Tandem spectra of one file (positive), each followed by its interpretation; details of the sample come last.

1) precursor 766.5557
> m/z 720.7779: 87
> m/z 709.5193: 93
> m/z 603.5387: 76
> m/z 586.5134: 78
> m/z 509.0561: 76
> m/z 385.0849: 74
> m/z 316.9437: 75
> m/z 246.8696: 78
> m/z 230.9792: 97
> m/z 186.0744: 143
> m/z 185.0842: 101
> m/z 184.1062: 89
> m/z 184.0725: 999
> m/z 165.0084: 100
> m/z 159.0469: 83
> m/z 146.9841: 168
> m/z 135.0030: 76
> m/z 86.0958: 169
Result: A weak lead: PC 32:0;O2, C40H80NO10P, [M+H]+. Estimated probability 0.54. RT = 7.6 min.
Annotated peaks: m/z 86.0958 C5H12N+ | m/z 146.9841 C4H4O4P+ | m/z 185.0842 C12H11NO+• | m/z 603.5387 C39H71O4+

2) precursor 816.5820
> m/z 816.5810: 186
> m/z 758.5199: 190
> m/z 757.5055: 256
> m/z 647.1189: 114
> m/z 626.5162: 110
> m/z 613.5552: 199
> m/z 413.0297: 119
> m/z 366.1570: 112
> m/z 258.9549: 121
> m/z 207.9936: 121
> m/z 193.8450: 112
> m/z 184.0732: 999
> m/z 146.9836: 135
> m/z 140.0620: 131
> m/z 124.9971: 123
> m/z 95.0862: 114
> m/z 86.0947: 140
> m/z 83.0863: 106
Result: Ion formula probably C46H84NNaO7P+. Another ion of the same compound would help confirm this. Estimated probability 0.65. RT = 8.1 min.
Annotated peaks: m/z 83.0863 C6H11+ | m/z 95.0862 C7H11+ | m/z 146.9836 C4H4O4P+ | m/z 626.5162 C40H68NO4+ | m/z 758.5199 C43H76NaO7P+• | m/z 816.5810 C46H84NNaO7P+ (precursor)

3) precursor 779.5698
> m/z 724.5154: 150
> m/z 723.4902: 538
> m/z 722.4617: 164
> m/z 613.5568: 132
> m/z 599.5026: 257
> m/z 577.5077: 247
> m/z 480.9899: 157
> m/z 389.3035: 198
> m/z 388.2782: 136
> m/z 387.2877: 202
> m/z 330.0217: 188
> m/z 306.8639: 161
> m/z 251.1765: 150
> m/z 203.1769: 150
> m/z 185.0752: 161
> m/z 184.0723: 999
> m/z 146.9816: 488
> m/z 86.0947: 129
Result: Ion formula probably C44H80N2O7P+. Estimated probability 0.57. RT = 8.2 min.
Annotated peaks: m/z 724.5154 C40H73N2O7P+•

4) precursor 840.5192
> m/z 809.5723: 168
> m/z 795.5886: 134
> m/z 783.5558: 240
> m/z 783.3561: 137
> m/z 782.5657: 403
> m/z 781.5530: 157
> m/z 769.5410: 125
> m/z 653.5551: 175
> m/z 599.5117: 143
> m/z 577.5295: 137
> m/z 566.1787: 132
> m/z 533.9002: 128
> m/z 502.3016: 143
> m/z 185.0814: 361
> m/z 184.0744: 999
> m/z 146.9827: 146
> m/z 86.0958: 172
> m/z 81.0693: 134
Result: No confident match or formula. RT = 8.8 min

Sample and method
Mass spectrometer: maXis
Study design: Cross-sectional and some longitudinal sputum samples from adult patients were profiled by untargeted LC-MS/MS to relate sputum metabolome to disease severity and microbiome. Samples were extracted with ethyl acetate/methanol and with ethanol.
Sample metadata: method: C18 reversed-phase, positive ESI, maXis qTOF; run type: blank
Title: Cross Sectional CF Sputum Samples
MassIVE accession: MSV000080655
